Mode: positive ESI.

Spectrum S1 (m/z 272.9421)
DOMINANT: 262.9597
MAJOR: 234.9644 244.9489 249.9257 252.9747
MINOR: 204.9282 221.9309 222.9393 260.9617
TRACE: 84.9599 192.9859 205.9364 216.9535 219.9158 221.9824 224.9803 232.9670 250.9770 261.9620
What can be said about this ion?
Likely inorganic or metal-containing ion. Estimated probability 0.80. Retention time: 0.5 min.

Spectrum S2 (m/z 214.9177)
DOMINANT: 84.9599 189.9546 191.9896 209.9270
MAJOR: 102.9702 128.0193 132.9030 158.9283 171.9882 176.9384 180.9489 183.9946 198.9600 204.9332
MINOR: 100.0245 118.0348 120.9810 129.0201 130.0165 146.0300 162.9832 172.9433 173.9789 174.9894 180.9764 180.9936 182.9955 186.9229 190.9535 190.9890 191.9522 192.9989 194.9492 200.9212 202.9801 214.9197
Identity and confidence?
Likely inorganic or metal-containing ion. Estimated probability 0.80. Retention time: 0.6 min.

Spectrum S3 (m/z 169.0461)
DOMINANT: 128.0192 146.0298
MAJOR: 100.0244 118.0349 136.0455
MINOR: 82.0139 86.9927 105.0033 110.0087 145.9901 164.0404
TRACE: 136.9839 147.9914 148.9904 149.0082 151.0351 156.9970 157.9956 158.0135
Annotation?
Probably not a sample metabolite as such: magnesium adduct ion, MgC5H9N2O3+. Estimated probability 0.91. Retention time: 0.6 min.

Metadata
Source given for the study: environmental samples
Acquired on: Q Exactive
This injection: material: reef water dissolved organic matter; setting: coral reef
Dataset: Moorea2021 Diel PearlJam Recharge
